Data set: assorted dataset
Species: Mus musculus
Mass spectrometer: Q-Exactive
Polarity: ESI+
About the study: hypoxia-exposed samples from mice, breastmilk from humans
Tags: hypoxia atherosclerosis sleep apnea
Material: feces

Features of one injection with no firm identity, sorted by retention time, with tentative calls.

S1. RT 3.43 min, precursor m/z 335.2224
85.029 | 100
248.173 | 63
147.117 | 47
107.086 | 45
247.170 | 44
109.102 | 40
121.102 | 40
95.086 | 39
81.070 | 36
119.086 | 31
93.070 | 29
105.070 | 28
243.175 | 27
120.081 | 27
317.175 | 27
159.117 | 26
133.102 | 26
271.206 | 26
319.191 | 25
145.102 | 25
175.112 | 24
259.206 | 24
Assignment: Neutral losses: CH2O2 + H2O to 271.206. Fragments with one fitting formula: 159.117 C12H15+, 147.117 C11H15+, 145.102 C11H13+, 120.081 C8H10N+, 119.086 C9H11+, 109.102 C8H13+, 107.086 C8H11+, 105.070 C8H9+, 95.086 C7H11+, 93.070 C7H9+, 85.029 C4H5O2+, 81.070 C6H9+. Commonly read as 120.081 (phenylalanine immonium), though other structures fit.

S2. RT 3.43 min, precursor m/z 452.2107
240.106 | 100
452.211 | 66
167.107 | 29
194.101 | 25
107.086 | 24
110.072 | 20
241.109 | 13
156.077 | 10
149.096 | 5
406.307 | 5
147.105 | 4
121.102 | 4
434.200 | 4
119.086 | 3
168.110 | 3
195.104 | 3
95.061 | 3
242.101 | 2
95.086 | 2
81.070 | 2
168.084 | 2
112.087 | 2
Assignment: Fragments with one fitting formula: 156.077 C6H10N3O2+, 149.096 C10H13O+, 110.072 C5H8N3+, 107.086 C8H11+. Commonly read as 110.072 (histidine immonium), though other structures fit.

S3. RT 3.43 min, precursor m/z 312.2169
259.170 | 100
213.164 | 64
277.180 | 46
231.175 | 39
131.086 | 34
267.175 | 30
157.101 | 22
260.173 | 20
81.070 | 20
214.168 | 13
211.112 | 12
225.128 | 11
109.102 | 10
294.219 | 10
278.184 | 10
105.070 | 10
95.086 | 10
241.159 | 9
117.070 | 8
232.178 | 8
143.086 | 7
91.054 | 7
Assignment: Likely formula C17H26O4 ([M+NH4]+, ion C17H30NO4+).
Annotated peaks: 81.070 = C6H9+ | 91.054 = C7H7+ | 95.086 = C7H11+ | 105.070 = C8H9+ | 109.102 = C8H13+ | 117.070 = C9H9+ | 131.086 = C10H11+ | 143.086 = C11H11+ | 157.101 = C12H13+ | 213.164 = C16H21+ (CH9NO4 lost) | 231.175 = C16H23O+ (CH7NO3 lost) | 241.159 = C17H21O+ (H9NO3 lost) | 259.170 = C17H23O2+ (2 H2O + NH3 lost) | 277.180 = C17H25O3+ (H2O + NH3 lost)

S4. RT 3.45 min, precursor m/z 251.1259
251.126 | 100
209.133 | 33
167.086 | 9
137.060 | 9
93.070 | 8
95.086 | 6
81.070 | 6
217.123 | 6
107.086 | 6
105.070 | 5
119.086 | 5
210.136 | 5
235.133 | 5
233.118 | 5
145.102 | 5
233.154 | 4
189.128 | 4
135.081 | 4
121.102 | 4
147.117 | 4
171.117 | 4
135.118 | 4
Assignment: The ion is C12H20NaO4+. Another ion of the same compound would help confirm this.
Annotated peaks: 81.070 = C6H9+ | 93.070 = C7H9+ | 95.086 = C7H11+ | 105.070 = C8H9+ | 107.086 = C8H11+ | 119.086 = C9H11+ | 135.081 = C9H11O+ | 135.118 = C10H15+ | 137.060 = C8H9O2+ | 145.102 = C11H13+ | 147.117 = C11H15+ | 251.126 = C12H20NaO4+ (precursor)

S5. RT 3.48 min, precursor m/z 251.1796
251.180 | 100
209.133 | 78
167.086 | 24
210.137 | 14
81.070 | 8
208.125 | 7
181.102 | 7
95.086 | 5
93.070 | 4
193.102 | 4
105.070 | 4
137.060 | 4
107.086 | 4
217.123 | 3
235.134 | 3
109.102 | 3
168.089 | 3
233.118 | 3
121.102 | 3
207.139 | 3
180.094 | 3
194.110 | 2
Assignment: Tentative composition C19H23+. This spectrum alone may not be enough to confirm it.
Annotated peaks: 81.070 = C6H9+ | 93.070 = C7H9+ | 95.086 = C7H11+ | 105.070 = C8H9+ | 107.086 = C8H11+ | 167.086 = C13H11+ (C6H12 lost) | 181.102 = C14H13+ (C5H10 lost) | 193.102 = C15H13+ (C4H10 lost) | 209.133 = C16H17+ (C3H6 lost) | 251.180 = C19H23+ (precursor)

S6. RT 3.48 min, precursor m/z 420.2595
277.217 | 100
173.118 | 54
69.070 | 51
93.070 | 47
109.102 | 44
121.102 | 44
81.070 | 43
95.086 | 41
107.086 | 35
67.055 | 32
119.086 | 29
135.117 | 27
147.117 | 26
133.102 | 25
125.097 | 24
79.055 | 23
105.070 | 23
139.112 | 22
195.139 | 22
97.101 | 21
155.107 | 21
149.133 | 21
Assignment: Likely formula C20H34O8 ([M+NH4]+, ion C20H38NO8+).
Annotated peaks: 67.055 = C5H7+ | 69.070 = C5H9+ | 79.055 = C6H7+ | 81.070 = C6H9+ | 93.070 = C7H9+ | 95.086 = C7H11+ | 97.101 = C7H13+ | 105.070 = C8H9+ | 107.086 = C8H11+ | 109.102 = C8H13+ | 119.086 = C9H11+ | 125.097 = C8H13O+ | 135.117 = C10H15+ | 139.112 = C9H15O+ | 147.117 = C11H15+ | 149.133 = C11H17+ | 155.107 = C9H15O2+ | 173.118 = C9H17O3+ | 195.139 = C12H19O2+ | 277.217 = C18H29O2+
Candidates for C20H34O8 [M+NH4]+, with the chance of each: 5S-HETE di-endoperoxide, CCCCCC(O)CCC1OOC(C=CC(O)CCCC(=O)O)C2CC1OO2: 14% | none of these: 86%

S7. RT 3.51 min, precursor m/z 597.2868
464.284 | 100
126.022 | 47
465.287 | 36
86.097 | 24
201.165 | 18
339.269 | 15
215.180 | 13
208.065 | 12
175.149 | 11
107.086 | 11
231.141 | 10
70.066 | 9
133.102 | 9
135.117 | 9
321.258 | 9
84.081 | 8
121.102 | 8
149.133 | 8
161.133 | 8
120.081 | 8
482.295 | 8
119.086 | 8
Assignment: The ion is C26H49N2O9S2+.
Annotated peaks: 70.066 = C4H8N+ | 84.081 = C5H10N+ | 86.097 = C5H12N+ | 107.086 = C8H11+ | 119.086 = C9H11+ | 120.081 = C8H10N+ | 126.022 = C2H8NO3S+ | 135.117 = C10H15+ | 149.133 = C11H17+ | 161.133 = C12H17+ | 175.149 = C13H19+ | 201.165 = C15H21+ | 208.065 = C7H14NO4S+ | 215.180 = C16H23+ | 231.141 = C12H23O2S+ | 339.269 = C24H35O+

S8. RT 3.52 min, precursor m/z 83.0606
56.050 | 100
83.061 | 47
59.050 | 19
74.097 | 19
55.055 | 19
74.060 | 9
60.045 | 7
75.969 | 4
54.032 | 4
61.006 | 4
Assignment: [M+H]+ of C4H6N2; best candidate, uncertain: Fomepizole, Cc1cn[nH]c1.
Annotated peaks: 56.050 = C3H6N+ (HCN lost) | 83.061 = C4H7N2+ (precursor)
Candidates for C4H6N2 [M+H]+, with the chance of each: Fomepizole, Cc1cn[nH]c1: 61% | 4-methylimidazole, Cc1cnc[nH]1: 6% | none of these: 33%

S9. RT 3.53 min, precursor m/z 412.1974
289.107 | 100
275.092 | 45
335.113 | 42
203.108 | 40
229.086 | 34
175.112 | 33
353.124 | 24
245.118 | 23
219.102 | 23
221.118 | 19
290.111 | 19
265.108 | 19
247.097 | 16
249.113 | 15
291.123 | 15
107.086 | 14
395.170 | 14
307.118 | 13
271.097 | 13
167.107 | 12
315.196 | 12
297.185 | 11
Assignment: Tentative composition C20H30NO8+. This spectrum alone may not be enough to confirm it.
Annotated peaks: 107.086 = C8H11+ | 167.107 = C10H15O2+ | 175.112 = C12H15O+ | 203.108 = C13H15O2+ | 219.102 = C13H15O3+ | 221.118 = C13H17O3+ | 245.118 = C15H17O3+ | 247.097 = C14H15O4+ | 249.113 = C14H17O4+ | 265.108 = C14H17O5+ | 291.123 = C16H19O5+ | 307.118 = C16H19O6+ | 335.113 = C17H19O7+ (C3H11NO lost) | 353.124 = C17H21O8+ (C3H9N lost) | 395.170 = C20H27O8+ (NH3 lost)

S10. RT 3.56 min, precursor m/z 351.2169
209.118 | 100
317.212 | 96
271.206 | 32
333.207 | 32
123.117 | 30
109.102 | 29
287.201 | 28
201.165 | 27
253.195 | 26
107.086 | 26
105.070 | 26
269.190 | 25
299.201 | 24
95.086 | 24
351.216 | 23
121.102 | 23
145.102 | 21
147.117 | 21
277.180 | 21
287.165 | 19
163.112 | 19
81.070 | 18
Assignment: Tentative composition C20H31O5+. A better scan would help confirm this.
Annotated peaks: 81.070 = C6H9+ | 95.086 = C7H11+ | 105.070 = C8H9+ | 107.086 = C8H11+ | 109.102 = C8H13+ | 123.117 = C9H15+ | 145.102 = C11H13+ | 147.117 = C11H15+ | 163.112 = C11H15O+ | 201.165 = C15H21+ | 209.118 = C12H17O3+ | 253.195 = C19H25+ (CH6O5 lost) | 269.190 = C19H25O+ (CH6O4 lost) | 271.206 = C19H27O+ (CH4O4 lost) | 277.180 = C17H25O3+ (C3H6O2 lost) | 287.165 = C18H23O3+ (C2H8O2 lost) | 287.201 = C19H27O2+ (CH2O2 + H2O lost) | 333.207 = C20H29O4+ (H2O lost) | 351.216 = C20H31O5+ (precursor)

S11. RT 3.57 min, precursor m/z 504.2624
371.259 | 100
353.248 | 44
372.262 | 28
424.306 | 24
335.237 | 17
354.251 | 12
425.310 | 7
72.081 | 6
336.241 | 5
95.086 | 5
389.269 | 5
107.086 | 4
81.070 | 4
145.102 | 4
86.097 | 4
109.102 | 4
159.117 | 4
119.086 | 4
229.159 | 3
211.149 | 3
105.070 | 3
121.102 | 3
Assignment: Tentative composition C24H42NO8S+.

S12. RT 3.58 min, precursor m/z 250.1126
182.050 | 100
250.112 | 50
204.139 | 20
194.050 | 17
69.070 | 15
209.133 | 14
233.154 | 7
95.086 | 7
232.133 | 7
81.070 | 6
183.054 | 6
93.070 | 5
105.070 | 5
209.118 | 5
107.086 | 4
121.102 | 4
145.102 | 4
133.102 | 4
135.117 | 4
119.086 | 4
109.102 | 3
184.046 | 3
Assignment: [M+H]+ of C11H15N5S; best candidate, uncertain: N-(3-methylbut-2-enyl)-2-methylsulfanyl-7H-purin-6-amine, CSc1nc(NCC=C(C)C)c2[nH]cnc2n1.
Annotated peaks: 69.070 = C5H9+ | 81.070 = C6H9+ | 93.070 = C7H9+ | 95.086 = C7H11+ | 105.070 = C8H9+ | 107.086 = C8H11+ | 182.050 = C6H8N5S+ (C5H8 lost) | 194.050 = C7H8N5S+ (C4H8 lost) | 250.112 = C11H16N5S+ (precursor)
Candidates for C11H15N5S [M+H]+, with the chance of each: N-(3-methylbut-2-enyl)-2-methylsulfanyl-7H-purin-6-amine, CSc1nc(NCC=C(C)C)c2[nH]cnc2n1: 64% | none of these: 36%

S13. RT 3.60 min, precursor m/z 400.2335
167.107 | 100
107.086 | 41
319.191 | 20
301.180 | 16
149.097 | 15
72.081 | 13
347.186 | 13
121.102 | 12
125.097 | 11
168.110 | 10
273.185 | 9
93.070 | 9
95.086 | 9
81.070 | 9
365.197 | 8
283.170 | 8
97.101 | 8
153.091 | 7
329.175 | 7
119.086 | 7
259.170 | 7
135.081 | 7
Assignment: Likely formula C20H30O7 ([M+NH4]+, ion C20H34NO7+).
Annotated peaks: 81.070 = C6H9+ | 93.070 = C7H9+ | 95.086 = C7H11+ | 97.101 = C7H13+ | 107.086 = C8H11+ | 119.086 = C9H11+ | 125.097 = C8H13O+ | 135.081 = C9H11O+ | 149.097 = C10H13O+ | 153.091 = C9H13O2+ | 167.107 = C10H15O2+ | 259.170 = C17H23O2+ | 273.185 = C18H25O2+ | 283.170 = C19H23O2+ | 301.180 = C19H25O3+ (CH9NO4 lost) | 319.191 = C19H27O4+ (CH7NO3 lost) | 329.175 = C20H25O4+ (H9NO3 lost) | 347.186 = C20H27O5+ (2 H2O + NH3 lost) | 365.197 = C20H29O6+ (H2O + NH3 lost)

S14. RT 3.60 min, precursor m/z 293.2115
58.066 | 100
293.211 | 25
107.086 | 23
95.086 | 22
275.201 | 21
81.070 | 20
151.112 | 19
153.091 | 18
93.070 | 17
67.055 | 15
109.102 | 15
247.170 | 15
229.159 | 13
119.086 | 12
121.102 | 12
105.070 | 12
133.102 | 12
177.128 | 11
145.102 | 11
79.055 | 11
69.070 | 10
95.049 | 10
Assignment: The ion is C18H29O3+.
Annotated peaks: 67.055 = C5H7+ | 69.070 = C5H9+ | 79.055 = C6H7+ | 81.070 = C6H9+ | 93.070 = C7H9+ | 95.049 = C6H7O+ | 95.086 = C7H11+ | 105.070 = C8H9+ | 107.086 = C8H11+ | 109.102 = C8H13+ | 119.086 = C9H11+ | 145.102 = C11H13+ | 151.112 = C10H15O+ | 153.091 = C9H13O2+ | 177.128 = C12H17O+ | 229.159 = C16H21O+ (C2H8O2 lost) | 247.170 = C16H23O2+ (C2H6O lost) | 275.201 = C18H27O2+ (H2O lost) | 293.211 = C18H29O3+ (precursor)

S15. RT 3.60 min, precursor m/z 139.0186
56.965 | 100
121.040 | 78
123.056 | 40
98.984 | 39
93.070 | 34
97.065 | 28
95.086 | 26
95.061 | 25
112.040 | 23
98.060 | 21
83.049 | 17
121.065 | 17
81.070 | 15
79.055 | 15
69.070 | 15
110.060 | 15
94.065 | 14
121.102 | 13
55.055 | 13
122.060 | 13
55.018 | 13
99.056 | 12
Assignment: No confident match or formula.

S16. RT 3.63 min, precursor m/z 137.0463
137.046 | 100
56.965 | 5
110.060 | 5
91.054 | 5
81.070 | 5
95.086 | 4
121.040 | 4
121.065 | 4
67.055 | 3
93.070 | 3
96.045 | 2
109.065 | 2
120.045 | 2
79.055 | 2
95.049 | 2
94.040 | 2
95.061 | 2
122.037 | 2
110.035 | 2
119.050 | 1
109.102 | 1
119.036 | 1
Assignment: Likely formula C5H4N4O ([M+H]+, ion C5H5N4O+).

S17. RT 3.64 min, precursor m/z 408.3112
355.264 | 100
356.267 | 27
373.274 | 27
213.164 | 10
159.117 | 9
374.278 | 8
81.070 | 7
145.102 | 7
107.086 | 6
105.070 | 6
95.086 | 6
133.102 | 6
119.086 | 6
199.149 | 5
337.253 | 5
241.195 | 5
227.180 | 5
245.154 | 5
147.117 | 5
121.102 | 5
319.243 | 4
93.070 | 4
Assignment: [M+NH4]+ of C24H38O4; a weak lead is 7alpha-hydroxy-3-oxo-5beta-cholan-24-oate, CC(CCC(=O)O)C1CCC2C3C(O)CC4CC(=O)CCC4(C)C3CCC12C or something close to it.
Annotated peaks: 81.070 = C6H9+ | 93.070 = C7H9+ | 95.086 = C7H11+ | 105.070 = C8H9+ | 107.086 = C8H11+ | 119.086 = C9H11+ | 145.102 = C11H13+ | 147.117 = C11H15+ | 159.117 = C12H15+ | 199.149 = C15H19+ | 213.164 = C16H21+ | 319.243 = C24H31+ (H11NO4 lost) | 337.253 = C24H33O+ (H9NO3 lost) | 355.264 = C24H35O2+ (2 H2O + NH3 lost) | 373.274 = C24H37O3+ (H2O + NH3 lost)
Candidates for C24H38O4 [M+NH4]+, with the chance of each: Apocholic acid, CC(CCC(=O)O)C1CCC2=C3CCC4CC(O)CCC4(C)C3CC(O)C21C: 30% | 7alpha-hydroxy-3-oxo-5beta-cholan-24-oate, CC(CCC(=O)O)C1CCC2C3C(O)CC4CC(=O)CCC4(C)C3CCC12C: 12% | none of these: 58%

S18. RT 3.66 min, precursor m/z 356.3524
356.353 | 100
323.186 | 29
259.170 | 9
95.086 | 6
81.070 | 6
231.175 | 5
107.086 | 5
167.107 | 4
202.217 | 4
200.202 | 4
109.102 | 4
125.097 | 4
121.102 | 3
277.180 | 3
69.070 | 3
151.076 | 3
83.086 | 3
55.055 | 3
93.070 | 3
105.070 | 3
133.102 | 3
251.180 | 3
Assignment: Tentative composition C22H46NO2+. A better scan would help confirm this.

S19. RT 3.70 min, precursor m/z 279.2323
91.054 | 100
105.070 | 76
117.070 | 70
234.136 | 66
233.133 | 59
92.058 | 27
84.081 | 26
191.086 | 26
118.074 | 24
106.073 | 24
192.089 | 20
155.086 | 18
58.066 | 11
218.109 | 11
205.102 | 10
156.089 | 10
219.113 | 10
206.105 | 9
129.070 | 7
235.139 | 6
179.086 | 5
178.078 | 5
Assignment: Fragments with one fitting formula: 105.070 C8H9+, 91.054 C7H7+, 58.066 C3H8N+. Commonly read as 91.054 (benzyl or tropylium), though other structures fit.

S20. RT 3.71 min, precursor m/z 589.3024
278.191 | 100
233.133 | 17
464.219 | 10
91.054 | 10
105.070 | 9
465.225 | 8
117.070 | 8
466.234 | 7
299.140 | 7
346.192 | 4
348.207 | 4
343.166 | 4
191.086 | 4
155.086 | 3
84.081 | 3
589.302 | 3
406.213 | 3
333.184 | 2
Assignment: Likely formula C33H40N4O6 ([M+H]+, ion C33H41N4O6+). A better scan would help confirm this.
Annotated peaks: 91.054 = C7H7+ | 105.070 = C8H9+ | 117.070 = C9H9+ | 233.133 = C18H17+ | 278.191 = C20H24N+ | 299.140 = C17H19N2O3+ | 343.166 = C19H23N2O4+ | 346.192 = C22H24N3O+ | 348.207 = C22H26N3O+ | 464.219 = C26H30N3O5+ | 466.234 = C26H32N3O5+ | 589.302 = C33H41N4O6+ (precursor)

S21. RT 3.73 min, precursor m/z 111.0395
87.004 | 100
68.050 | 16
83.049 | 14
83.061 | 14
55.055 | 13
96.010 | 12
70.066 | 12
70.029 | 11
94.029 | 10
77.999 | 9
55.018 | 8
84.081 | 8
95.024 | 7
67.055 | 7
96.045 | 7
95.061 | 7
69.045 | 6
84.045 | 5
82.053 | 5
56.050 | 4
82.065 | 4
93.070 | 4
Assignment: Unassigned.

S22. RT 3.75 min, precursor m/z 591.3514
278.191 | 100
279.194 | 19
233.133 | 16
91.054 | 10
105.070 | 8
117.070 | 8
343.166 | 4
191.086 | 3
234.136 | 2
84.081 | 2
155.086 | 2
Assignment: Fragments with one fitting formula: 117.070 C9H9+, 105.070 C8H9+, 91.054 C7H7+.
